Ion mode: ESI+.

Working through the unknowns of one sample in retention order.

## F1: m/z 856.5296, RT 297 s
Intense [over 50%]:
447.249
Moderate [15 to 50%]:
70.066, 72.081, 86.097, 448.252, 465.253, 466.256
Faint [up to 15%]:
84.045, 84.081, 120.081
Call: Low-mass fragments fit 120.081 C8H10N+, 86.097 C5H12N+, 84.081 C5H10N+, 84.045 C4H6NO+, 72.081 C4H10N+, 70.066 C4H8N+. Possible markers: 86.097 (leucine or isoleucine immonium), 70.066 (proline immonium). No confident formula. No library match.

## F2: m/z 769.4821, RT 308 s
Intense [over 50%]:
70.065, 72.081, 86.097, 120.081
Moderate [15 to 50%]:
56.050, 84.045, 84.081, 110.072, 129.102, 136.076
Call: Low-mass fragments fit 136.076 C8H10NO+, 129.102 C6H13N2O+, 120.081 C8H10N+, 110.072 C5H8N3+, 86.097 C5H12N+, 84.081 C5H10N+, 84.045 C4H6NO+, 72.081 C4H10N+, 70.065 C4H8N+, 56.050 C3H6N+. Possible markers: 136.076 (tyrosine immonium), 120.081 (phenylalanine immonium), 110.072 (histidine immonium). No confident formula. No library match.

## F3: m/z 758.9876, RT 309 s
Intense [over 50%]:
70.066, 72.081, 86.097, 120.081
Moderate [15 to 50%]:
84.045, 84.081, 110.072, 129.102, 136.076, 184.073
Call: Low-mass fragments fit 136.076 C8H10NO+, 129.102 C6H13N2O+, 120.081 C8H10N+, 110.072 C5H8N3+, 86.097 C5H12N+, 84.081 C5H10N+, 84.045 C4H6NO+, 72.081 C4H10N+, 70.066 C4H8N+. Possible markers: 136.076 (tyrosine immonium), 120.081 (phenylalanine immonium), 110.072 (histidine immonium). No confident formula. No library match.

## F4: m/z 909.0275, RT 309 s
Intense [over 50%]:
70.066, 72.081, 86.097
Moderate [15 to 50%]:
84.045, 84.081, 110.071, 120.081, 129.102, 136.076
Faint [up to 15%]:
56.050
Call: Low-mass fragments fit 136.076 C8H10NO+, 129.102 C6H13N2O+, 120.081 C8H10N+, 110.071 C5H8N3+, 86.097 C5H12N+, 84.081 C5H10N+, 84.045 C4H6NO+, 72.081 C4H10N+, 70.066 C4H8N+, 56.050 C3H6N+. Possible markers: 136.076 (tyrosine immonium), 120.081 (phenylalanine immonium), 110.071 (histidine immonium). No confident formula. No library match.

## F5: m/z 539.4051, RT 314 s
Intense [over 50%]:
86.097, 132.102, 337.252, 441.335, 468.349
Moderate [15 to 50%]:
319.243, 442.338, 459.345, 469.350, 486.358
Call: [M+NH4]+ of C30H51NO6; probably Leucocholic acid, CC(C)CC(NC(=O)CCC(C)C1CCC2C3C(O)CC4CC(O)CCC4(C)C3CC(O)C12C)C(=O)O or a near isomer. Likely class: Steroids and steroid derivatives.
Peak formulas, by exact mass: 486.358 = C30H48NO4+ loss of 2 H2O + NH3; 468.349 = C30H46NO3+ loss of H9NO3; 459.345 = C24H47N2O6+ loss of C6H8; 132.102 = C6H14NO2+; 86.097 = C5H12N+
Chance of each structure for C30H51NO6 [M+NH4]+: Leucocholic acid, CC(C)CC(NC(=O)CCC(C)C1CCC2C3C(O)CC4CC(O)CCC4(C)C3CC(O)C12C)C(=O)O: 0.78; not listed: 0.22

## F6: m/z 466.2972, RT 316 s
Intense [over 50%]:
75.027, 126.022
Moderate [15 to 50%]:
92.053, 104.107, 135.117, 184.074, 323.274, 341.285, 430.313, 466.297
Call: Formula candidates: C26H44NO4S+ 0.51. If C26H44NO4S+: peaks explained: 341.285 C24H37O+, 323.274 C24H35+, 135.117 C10H15+, 126.022 C2H8NO3S+, 104.107 C5H14NO+, 92.053 C3H10NS+, 75.027 C3H7S+. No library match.

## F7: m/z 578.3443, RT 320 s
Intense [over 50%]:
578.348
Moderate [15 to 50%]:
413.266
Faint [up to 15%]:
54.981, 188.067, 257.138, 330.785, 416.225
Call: [M+Na]+ of C33H49NO6; probably Phe-CA, CC(CCC(=O)NC(Cc1ccccc1)C(=O)O)C1CCC2C3C(O)CC4CC(O)CCC4(C)C3CC(O)C12C or a near isomer.
Peak formulas, by exact mass: 578.348 = C33H49NNaO6+ precursor; 413.266 = C24H38NaO4+ loss of C9H11NO2; 257.138 = C13H21O5+; 188.067 = C9H11NNaO2+
Chance of each structure for C33H49NO6 [M+Na]+: Phe-CA, CC(CCC(=O)NC(Cc1ccccc1)C(=O)O)C1CCC2C3C(O)CC4CC(O)CCC4(C)C3CC(O)C12C: 0.22; CC(CCC(=O)NCC(=O)OCc1ccccc1)C1CCC2C3C(O)CC4CC(O)CCC4(C)C3CC(O)C12C: 0.11; COC(=O)C(NC(=O)CCC(C)C1CCC2C3C(O)CC4CC(O)CCC4(C)C3CC(O)C12C)c1ccccc1: 0.07; not listed: 0.60

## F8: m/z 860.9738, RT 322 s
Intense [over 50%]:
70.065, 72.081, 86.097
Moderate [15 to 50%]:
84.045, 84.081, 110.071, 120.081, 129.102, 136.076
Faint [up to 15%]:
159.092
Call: Low-mass fragments fit 159.092 C10H11N2+, 136.076 C8H10NO+, 129.102 C6H13N2O+, 120.081 C8H10N+, 110.071 C5H8N3+, 86.097 C5H12N+, 84.081 C5H10N+, 84.045 C4H6NO+, 72.081 C4H10N+, 70.065 C4H8N+. Possible markers: 136.076 (tyrosine immonium), 120.081 (phenylalanine immonium), 110.071 (histidine immonium). No confident formula. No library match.

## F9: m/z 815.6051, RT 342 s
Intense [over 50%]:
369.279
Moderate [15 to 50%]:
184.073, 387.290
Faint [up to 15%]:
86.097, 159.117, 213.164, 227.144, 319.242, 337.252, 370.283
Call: Low-mass fragments fit 159.117 C12H15+, 86.097 C5H12N+. No confident formula. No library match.

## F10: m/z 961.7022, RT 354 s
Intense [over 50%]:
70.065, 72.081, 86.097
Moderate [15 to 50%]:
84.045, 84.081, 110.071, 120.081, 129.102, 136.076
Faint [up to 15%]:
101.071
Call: Low-mass fragments fit 136.076 C8H10NO+, 129.102 C6H13N2O+, 120.081 C8H10N+, 110.071 C5H8N3+, 101.071 C4H9N2O+, 86.097 C5H12N+, 84.081 C5H10N+, 84.045 C4H6NO+, 72.081 C4H10N+, 70.065 C4H8N+. Possible markers: 136.076 (tyrosine immonium), 120.081 (phenylalanine immonium), 110.071 (histidine immonium). No confident formula. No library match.

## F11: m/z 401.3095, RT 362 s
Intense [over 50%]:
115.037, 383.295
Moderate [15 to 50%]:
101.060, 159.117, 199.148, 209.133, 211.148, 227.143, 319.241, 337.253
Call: Low-mass fragments fit 159.117 C12H15+, 101.060 C5H9O2+. No confident formula. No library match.

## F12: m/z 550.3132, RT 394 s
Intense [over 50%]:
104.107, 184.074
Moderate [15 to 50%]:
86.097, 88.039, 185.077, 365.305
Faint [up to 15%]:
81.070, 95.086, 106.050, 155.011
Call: Probably LPS 20:2, C26H48NO9P, as [M+H]+.
Peak formulas, by exact mass: 365.305 = C23H41O3+ loss of C3H8NO6P; 184.074 = C5H15NO4P+; 155.011 = C3H8O5P+; 106.050 = C3H8NO3+; 104.107 = C5H14NO+; 95.086 = C7H11+; 88.039 = C3H6NO2+; 86.097 = C5H12N+; 81.070 = C6H9+

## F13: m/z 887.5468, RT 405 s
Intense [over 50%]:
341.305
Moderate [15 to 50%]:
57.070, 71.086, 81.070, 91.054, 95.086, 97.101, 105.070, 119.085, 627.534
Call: Low-mass fragments fit 119.085 C9H11+, 105.070 C8H9+, 97.101 C7H13+, 95.086 C7H11+, 91.054 C7H7+, 81.070 C6H9+, 71.086 C5H11+, 57.070 C4H9+. Possible markers: 91.054 (benzyl or tropylium). No confident formula. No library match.

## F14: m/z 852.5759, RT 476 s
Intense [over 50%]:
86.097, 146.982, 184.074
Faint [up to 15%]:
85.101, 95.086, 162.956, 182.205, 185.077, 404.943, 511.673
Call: Low-mass fragments fit 95.086 C7H11+, 86.097 C5H12N+, 85.101 C6H13+. No confident formula. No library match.

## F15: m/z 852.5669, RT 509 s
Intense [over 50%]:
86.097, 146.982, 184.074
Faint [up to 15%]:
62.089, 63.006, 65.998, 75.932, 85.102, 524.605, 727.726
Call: Low-mass fragments fit 86.097 C5H12N+, 85.102 C6H13+. No confident formula. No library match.

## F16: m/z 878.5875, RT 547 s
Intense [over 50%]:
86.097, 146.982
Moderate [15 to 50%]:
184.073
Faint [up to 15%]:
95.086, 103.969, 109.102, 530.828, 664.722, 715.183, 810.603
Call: Tentative composition C47H86NNaO10P+. Another ion of the same compound would help confirm this.
Peak formulas, by exact mass: 146.982 = C2H5NaO4P+; 109.102 = C8H13+; 95.086 = C7H11+; 86.097 = C5H12N+
